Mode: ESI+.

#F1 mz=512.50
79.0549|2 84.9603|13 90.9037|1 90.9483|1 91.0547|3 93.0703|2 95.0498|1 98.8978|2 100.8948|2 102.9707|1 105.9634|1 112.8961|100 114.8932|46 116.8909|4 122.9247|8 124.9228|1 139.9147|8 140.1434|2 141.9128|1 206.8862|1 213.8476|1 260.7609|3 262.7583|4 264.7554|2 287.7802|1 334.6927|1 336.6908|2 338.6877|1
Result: Likely inorganic or metal-containing ion. (p = 0.80). RT = 62 s

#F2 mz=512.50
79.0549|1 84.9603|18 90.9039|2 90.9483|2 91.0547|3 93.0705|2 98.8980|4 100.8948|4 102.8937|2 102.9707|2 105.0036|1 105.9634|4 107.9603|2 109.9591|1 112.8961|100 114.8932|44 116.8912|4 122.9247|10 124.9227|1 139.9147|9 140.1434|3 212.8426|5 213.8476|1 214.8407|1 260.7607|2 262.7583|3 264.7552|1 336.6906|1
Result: Likely inorganic or metal-containing ion. (p = 0.80). RT = 63 s

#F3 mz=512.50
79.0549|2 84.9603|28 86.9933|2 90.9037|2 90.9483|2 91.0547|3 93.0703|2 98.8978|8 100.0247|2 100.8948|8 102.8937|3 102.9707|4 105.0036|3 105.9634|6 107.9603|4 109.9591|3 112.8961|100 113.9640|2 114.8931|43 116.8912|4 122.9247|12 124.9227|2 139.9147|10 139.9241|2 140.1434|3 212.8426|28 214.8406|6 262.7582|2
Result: Likely inorganic or metal-containing ion. (p = 0.80). RT = 64 s

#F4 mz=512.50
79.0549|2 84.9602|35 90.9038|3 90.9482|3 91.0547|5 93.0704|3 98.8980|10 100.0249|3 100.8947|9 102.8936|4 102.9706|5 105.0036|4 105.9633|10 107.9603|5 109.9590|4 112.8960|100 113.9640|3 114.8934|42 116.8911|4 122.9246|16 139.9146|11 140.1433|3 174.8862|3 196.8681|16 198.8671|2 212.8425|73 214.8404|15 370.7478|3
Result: Likely inorganic or metal-containing ion. (p = 0.80). RT = 64 s

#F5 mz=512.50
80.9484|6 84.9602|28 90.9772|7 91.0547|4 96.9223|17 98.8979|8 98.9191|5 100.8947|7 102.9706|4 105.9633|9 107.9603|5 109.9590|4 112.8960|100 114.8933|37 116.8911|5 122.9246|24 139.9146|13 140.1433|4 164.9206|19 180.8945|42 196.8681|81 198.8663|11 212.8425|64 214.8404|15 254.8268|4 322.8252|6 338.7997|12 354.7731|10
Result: Likely inorganic or metal-containing ion. (p = 0.80). RT = 65 s

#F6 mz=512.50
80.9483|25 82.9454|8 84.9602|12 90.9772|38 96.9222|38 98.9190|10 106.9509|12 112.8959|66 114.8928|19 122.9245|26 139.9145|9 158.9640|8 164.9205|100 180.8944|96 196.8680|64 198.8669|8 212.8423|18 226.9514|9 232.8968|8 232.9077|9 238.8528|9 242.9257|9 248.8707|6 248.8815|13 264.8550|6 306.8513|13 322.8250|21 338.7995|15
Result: Likely inorganic or metal-containing ion. (p = 0.80). RT = 65 s

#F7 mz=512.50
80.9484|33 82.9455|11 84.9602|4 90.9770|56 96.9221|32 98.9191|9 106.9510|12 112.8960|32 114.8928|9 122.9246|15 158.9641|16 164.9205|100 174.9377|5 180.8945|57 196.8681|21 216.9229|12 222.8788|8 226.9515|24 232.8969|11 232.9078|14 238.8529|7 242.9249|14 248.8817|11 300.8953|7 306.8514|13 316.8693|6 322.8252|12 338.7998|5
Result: Likely inorganic or metal-containing ion. (p = 0.80). RT = 66 s

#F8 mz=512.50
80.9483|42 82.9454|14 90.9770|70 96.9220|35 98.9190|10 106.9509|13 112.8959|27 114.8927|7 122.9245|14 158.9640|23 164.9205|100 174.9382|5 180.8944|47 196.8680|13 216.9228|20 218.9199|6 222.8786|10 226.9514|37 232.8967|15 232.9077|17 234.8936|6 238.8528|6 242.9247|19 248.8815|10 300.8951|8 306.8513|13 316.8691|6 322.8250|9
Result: Likely inorganic or metal-containing ion. (p = 0.80). RT = 67 s

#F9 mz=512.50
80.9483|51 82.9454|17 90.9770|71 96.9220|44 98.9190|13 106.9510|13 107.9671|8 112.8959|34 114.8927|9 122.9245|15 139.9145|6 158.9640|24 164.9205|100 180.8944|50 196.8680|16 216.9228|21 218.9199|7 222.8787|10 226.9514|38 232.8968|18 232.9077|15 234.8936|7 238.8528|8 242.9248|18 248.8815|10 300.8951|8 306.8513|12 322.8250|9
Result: Likely inorganic or metal-containing ion. (p = 0.80). RT = 67 s

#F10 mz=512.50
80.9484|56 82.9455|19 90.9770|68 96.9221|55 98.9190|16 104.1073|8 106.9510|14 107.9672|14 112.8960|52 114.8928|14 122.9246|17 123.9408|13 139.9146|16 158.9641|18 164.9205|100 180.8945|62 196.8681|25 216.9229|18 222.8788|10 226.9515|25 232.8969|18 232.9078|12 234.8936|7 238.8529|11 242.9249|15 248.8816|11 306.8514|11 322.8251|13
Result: Likely inorganic or metal-containing ion. (p = 0.80). RT = 68 s

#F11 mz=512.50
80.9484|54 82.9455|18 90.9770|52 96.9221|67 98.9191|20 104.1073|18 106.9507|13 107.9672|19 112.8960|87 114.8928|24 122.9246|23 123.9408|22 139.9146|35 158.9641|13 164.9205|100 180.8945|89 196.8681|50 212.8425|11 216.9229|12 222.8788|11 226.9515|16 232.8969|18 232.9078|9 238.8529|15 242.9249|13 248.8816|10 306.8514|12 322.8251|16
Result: Likely inorganic or metal-containing ion. (p = 0.80). RT = 68 s

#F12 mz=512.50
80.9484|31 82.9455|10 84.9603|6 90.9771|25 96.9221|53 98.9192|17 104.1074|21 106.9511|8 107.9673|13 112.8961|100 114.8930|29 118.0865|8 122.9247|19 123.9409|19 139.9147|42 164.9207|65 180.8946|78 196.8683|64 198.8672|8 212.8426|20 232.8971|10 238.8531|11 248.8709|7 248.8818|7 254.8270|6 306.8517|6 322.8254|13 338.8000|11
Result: Likely inorganic or metal-containing ion. (p = 0.80). RT = 69 s

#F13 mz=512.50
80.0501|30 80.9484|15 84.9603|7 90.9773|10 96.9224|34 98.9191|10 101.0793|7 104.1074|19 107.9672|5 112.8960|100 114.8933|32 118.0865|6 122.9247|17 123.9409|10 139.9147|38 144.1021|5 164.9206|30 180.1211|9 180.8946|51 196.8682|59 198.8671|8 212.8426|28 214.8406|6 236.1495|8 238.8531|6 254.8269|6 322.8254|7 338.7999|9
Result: Likely inorganic or metal-containing ion. (p = 0.80). RT = 69 s

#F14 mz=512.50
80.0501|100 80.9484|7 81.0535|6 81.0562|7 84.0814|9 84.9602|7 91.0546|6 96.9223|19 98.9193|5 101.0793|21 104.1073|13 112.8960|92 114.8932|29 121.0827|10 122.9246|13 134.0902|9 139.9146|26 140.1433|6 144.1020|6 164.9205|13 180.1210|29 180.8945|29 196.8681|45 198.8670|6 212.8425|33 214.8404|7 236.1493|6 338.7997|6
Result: Likely inorganic or metal-containing ion. This scan alone may not settle the call. (p = 0.78). RT = 70 s

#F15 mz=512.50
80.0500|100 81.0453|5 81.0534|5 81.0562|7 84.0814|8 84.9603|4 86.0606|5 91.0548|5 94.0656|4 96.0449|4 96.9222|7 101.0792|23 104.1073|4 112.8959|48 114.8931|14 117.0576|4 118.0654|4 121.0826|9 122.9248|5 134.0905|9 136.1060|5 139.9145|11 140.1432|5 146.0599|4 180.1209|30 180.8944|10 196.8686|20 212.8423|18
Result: Likely inorganic or metal-containing ion. This scan alone may not settle the call. (p = 0.78). RT = 71 s

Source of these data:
Organism listed for the study: Water
Study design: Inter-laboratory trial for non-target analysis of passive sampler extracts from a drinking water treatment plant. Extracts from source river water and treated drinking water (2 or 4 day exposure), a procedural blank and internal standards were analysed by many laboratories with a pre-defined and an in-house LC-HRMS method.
Material: river water passive sampler extract
Method: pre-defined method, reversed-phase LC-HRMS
